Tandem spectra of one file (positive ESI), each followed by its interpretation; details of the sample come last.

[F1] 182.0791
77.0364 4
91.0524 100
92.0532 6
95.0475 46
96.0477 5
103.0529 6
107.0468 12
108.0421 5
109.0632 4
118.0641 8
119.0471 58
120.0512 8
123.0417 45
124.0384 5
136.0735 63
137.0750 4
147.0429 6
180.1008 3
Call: Losses from the precursor: CH2O2 to 136.0735, C2H5NO2 to 107.0468. [M+H]+ of C9H11NO3, probably Tyrosine, NC(Cc1ccc(O)cc1)C(=O)O. Likely class: Carboxylic acids and derivatives. Estimated probability 0.88. tR 0.3 min.
Possible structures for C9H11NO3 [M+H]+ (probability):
  Tyrosine, NC(Cc1ccc(O)cc1)C(=O)O (0.88)
  not listed (0.12)

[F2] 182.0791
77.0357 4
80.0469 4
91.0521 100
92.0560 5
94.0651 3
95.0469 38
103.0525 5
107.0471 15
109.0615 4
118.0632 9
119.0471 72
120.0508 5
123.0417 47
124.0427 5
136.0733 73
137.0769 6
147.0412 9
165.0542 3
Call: Losses from the precursor: CH2O2 to 136.0733, C2H5NO2 to 107.0471. Best ion formula, uncertain: C9H12NO3+. A better scan would help confirm this. Estimated probability 0.82. tR 0.3 min.

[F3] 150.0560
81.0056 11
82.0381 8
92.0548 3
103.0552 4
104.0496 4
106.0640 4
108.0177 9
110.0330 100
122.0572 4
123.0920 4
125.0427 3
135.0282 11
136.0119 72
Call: Unknown. tR 0.3 min.

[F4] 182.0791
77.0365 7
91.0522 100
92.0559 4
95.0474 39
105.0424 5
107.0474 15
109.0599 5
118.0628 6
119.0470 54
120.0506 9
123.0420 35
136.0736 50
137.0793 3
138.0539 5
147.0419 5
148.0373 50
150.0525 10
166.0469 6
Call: Losses from the precursor: CH2O2 to 136.0736, C2H5NO2 to 107.0474. [M+H]+ of C9H11NO3, probably Tyrosine, NC(Cc1ccc(O)cc1)C(=O)O. Likely class: Carboxylic acids and derivatives. Estimated probability 0.87. tR 0.4 min.
Possible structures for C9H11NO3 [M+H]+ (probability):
  Tyrosine, NC(Cc1ccc(O)cc1)C(=O)O (0.87)
  not listed (0.13)

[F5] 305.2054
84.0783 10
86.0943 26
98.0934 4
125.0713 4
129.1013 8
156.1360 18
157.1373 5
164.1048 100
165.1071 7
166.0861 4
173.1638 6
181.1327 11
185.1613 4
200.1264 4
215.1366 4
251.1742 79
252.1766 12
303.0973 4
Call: Low-mass fragments fit 173.1638 C9H21N2O+, 129.1013 C6H13N2O+. Formula candidates: C14H29N2O5+ (score 0.42, explains 55%). tR 0.5 min.

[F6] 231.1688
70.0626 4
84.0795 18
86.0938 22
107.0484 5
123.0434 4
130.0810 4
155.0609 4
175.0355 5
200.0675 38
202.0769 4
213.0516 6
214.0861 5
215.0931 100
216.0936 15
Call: Composition C11H23N2O3+; not identified further. A better scan would help confirm this. Some main peaks are unassigned, so the spectrum may be mixed. tR 0.6 min.

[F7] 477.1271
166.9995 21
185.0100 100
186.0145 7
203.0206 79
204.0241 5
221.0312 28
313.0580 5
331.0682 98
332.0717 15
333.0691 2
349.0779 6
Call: Reads as metal adduct ion. Estimated probability 0.73. tR 0.7 min.

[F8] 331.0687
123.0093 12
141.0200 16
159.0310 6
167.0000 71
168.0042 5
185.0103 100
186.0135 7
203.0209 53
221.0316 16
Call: Reads as metal adduct ion. Estimated probability 0.62. tR 0.7 min.

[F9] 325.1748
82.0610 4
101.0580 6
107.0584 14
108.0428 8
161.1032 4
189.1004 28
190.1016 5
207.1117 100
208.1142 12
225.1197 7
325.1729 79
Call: Best ion formula, uncertain: C16H25N2O5+. A better scan would help confirm this. Estimated probability 0.70. tR 1.9 min.

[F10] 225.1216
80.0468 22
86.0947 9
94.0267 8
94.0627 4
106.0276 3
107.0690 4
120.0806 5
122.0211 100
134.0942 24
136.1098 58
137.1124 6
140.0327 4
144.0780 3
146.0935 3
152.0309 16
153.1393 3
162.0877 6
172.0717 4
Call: Low-mass fragments fit 136.1098 C9H14N+, 86.0947 C5H12N+. tR 2.2 min.

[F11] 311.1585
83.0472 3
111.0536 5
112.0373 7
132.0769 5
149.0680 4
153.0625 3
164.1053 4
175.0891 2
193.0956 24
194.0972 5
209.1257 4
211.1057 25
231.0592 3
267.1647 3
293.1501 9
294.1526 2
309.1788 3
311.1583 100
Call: Best ion formula, uncertain: C15H23N2O5+. Estimated probability 0.59. tR 2.5 min.

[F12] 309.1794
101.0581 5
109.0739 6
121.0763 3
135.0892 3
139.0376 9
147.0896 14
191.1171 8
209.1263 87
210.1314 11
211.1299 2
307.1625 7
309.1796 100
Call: Best ion formula, uncertain: C16H25N2O4+. Estimated probability 0.64. tR 2.6 min.

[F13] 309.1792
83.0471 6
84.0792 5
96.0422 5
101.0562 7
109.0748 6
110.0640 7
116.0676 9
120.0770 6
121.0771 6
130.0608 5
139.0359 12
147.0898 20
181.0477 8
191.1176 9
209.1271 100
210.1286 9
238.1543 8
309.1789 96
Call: Best ion formula, uncertain: C16H25N2O4+. Estimated probability 0.64. tR 2.6 min.

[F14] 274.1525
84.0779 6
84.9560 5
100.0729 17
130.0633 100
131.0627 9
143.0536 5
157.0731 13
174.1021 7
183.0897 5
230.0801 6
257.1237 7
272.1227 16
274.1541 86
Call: Low-mass fragments fit 130.0633 C9H8N+. Possible markers: 130.0633 (indole methylene). Formula candidates: C15H20N3O2+ (score 0.30, explains 36%). tR 2.6 min.

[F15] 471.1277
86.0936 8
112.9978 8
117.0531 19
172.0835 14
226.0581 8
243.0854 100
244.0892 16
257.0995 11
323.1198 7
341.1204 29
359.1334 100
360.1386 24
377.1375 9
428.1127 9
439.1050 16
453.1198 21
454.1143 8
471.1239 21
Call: Ion C18H24N4O9P+, likely [M+H]+ of C18H23N4O9P; structure open. Likely class: Pteridines and derivatives. Estimated probability 0.87. tR 2.6 min.
Possible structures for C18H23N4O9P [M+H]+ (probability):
  COP(=O)(O)OCC(O)C(O)C(O)Cn1c2nc(=O)[nH]c(=O)c-2nc2cc(C)c(C)cc21 (0.49)
  not listed (0.51)

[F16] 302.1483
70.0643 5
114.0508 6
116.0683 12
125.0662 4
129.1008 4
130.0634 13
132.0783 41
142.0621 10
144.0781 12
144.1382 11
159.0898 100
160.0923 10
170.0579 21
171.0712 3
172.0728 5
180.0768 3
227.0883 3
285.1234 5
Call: [M+H]+ of C16H19N3O3; probably trp-pro, NC(Cc1c[nH]c2ccccc12)C(=O)N1CCCC1C(=O)O or a near isomer. Likely class: Carboxylic acids and derivatives. Estimated probability 0.84. tR 2.7 min.
Possible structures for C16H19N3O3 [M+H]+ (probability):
  trp-pro, NC(Cc1c[nH]c2ccccc12)C(=O)N1CCCC1C(=O)O (0.84)
  not listed (0.16)

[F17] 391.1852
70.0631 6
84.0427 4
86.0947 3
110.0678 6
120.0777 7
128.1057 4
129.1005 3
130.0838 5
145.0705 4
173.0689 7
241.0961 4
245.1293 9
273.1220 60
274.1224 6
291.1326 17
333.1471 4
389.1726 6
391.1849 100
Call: Low-mass fragments fit 86.0947 C5H12N+. Formula candidates: C20H27N2O6+ (score 0.23, explains 73%). tR 2.9 min.

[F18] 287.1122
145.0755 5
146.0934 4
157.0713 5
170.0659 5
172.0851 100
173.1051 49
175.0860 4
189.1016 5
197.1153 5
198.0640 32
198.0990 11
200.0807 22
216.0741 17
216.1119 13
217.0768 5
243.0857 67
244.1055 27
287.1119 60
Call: Losses from the precursor: HNCO to 244.1055. [M+H]+ of C14H14N4O3, probably 10-(2-hydroxyethyl)-7,8-dimethylbenzo[g]pteridine-2,4-dione, Cc1cc2nc3c(=O)[nH]c(=O)nc-3n(CCO)c2cc1C. Likely class: Pteridines and derivatives. Estimated probability 0.76. tR 3.0 min.
Possible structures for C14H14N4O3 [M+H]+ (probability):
  10-(2-hydroxyethyl)-7,8-dimethylbenzo[g]pteridine-2,4-dione, Cc1cc2nc3c(=O)[nH]c(=O)nc-3n(CCO)c2cc1C (0.76)
  not listed (0.24)

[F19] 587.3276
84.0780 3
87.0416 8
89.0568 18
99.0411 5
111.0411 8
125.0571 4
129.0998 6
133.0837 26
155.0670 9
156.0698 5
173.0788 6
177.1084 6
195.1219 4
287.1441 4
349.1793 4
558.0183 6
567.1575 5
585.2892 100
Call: Composition C26H51O14+; not identified further. A better scan would help confirm this. Some main peaks are unassigned, so the spectrum may be mixed. tR 3.3 min.

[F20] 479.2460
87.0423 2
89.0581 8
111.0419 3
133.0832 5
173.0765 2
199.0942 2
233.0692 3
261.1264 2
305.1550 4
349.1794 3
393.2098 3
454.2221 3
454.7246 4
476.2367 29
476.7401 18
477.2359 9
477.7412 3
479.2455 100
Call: Low-mass fragments fit 89.0581 C4H9O2+, 87.0423 C4H7O2+. Possible markers: 89.0581 (polyethylene glycol unit). tR 3.5 min.

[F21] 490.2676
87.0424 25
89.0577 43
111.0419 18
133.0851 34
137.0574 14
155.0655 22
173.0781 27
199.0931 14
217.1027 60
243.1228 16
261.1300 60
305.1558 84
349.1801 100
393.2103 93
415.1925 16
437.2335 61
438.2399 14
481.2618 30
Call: Low-mass fragments fit 133.0851 C6H13O3+, 89.0577 C4H9O2+, 87.0424 C4H7O2+. Possible markers: 133.0851 (polyethylene glycol unit), 89.0577 (polyethylene glycol unit). tR 3.6 min.

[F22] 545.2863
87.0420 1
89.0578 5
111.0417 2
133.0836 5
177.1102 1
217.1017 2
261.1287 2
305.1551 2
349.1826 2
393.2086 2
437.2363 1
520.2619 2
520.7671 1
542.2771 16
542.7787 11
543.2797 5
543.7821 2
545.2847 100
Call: Low-mass fragments fit 89.0578 C4H9O2+, 87.0420 C4H7O2+. Possible markers: 89.0578 (polyethylene glycol unit). tR 3.7 min.

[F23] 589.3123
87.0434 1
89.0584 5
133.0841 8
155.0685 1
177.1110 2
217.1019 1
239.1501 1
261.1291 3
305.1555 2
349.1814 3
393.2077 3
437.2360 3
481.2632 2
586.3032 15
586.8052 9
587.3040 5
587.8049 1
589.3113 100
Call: Low-mass fragments fit 89.0584 C4H9O2+, 87.0434 C4H7O2+. Possible markers: 89.0584 (polyethylene glycol unit). tR 3.7 min.

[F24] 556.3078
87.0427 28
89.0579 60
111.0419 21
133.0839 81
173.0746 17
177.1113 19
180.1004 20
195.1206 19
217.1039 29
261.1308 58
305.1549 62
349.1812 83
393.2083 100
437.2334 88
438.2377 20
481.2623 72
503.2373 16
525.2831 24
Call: Low-mass fragments fit 89.0579 C4H9O2+, 87.0427 C4H7O2+. Possible markers: 89.0579 (polyethylene glycol unit). Formula candidates: C28H46NO10+ (score 0.28, explains 89%). tR 3.8 min.

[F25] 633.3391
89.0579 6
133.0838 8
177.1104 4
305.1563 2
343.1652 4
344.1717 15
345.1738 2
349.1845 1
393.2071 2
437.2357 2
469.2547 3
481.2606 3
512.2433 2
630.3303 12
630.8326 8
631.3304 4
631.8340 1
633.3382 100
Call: Low-mass fragments fit 89.0579 C4H9O2+. Possible markers: 89.0579 (polyethylene glycol unit). tR 3.8 min.

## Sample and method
Sample origin: Homo sapiens
Acquired on: maXis
Preparation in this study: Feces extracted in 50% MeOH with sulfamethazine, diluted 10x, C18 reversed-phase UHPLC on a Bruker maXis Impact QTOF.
Extract: 50% methanol
Method: C18 RP-UHPLC, Bruker maXis Impact
Treatment: no buffer
Clinical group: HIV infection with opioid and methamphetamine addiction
Material: feces
Dataset: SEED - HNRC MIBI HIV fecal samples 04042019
Keywords: CMI, SEED, HIV, fecal, Human
